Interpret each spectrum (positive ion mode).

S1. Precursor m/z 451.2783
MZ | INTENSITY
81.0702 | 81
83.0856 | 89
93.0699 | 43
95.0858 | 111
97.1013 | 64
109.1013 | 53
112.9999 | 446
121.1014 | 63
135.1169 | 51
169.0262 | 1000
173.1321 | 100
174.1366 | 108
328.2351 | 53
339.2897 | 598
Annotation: Low-mass fragments fit 173.1321 C13H17+, 135.1169 C10H15+, 121.1014 C9H13+, 109.1013 C8H13+, 97.1013 C7H13+, 95.0858 C7H11+, 83.0856 C6H11+, 81.0702 C6H9+. No formula scored well. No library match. tR 5.4 min.

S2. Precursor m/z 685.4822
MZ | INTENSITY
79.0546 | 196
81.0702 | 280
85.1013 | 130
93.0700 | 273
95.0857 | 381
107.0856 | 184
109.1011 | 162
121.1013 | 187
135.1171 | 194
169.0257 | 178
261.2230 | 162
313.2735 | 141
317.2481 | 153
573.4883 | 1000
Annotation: Tentatively CCC=CCC=CCC=CCCCCCCCC(=O)OC(COC(=O)CCCCCCCCCCCCCCC)COP(=O)(O)OC or a related isomer (C38H69O8P, [M+H]+). Likely class: Glycerophospholipids. tR 5.4 min.
Peak formulas, by exact mass: 79.0546 = C6H7+ | 81.0702 = C6H9+ | 85.1013 = C6H13+ | 93.0700 = C7H9+ | 95.0857 = C7H11+ | 107.0856 = C8H11+ | 109.1011 = C8H13+ | 121.1013 = C9H13+ | 135.1171 = C10H15+ | 169.0257 = C4H10O5P+ | 313.2735 = C19H37O3+ | 317.2481 = C21H33O2+ | 573.4883 = C37H65O4+
Candidates for C38H69O8P [M+H]+, with the chance of each: CCC=CCC=CCC=CCCCCCCCC(=O)OC(COC(=O)CCCCCCCCCCCCCCC)COP(=O)(O)OC (0.56) | CCC=CCC=CCC=CCCCCCCCC(=O)OCC(COP(=O)(O)OC)OC(=O)CCCCCCCCCCCCCCC (in silico) (0.05) | none of these (0.39)

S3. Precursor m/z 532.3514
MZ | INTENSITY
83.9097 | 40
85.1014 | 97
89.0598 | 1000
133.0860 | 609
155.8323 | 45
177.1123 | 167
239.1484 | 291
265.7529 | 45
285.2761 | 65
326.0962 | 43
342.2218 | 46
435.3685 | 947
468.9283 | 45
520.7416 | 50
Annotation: Tentatively CCCCCCCCCCCCCCOCCOCCOCCOCCOCCOS(=O)(=O)O or a related isomer (C24H50O9S, [M+NH4]+). A better scan would help confirm this. tR 5.4 min.
Peak formulas, by exact mass: 85.1014 = C6H13+ | 89.0598 = C4H9O2+ | 133.0860 = C6H13O3+ | 177.1123 = C8H17O4+ | 239.1484 = C10H23O6+ | 435.3685 = C24H51O6+
Candidates for C24H50O9S [M+NH4]+, with the chance of each: CCCCCCCCCCCCCCOCCOCCOCCOCCOCCOS(=O)(=O)O (0.53) | none of these (0.47)

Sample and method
Organism or sample type: Cucumis melo
Mass spectrometer: Q Exactive
Treatment: Pseudomonas 1606 and 3610 together
Material: stem 5
Dataset: bacterized plants
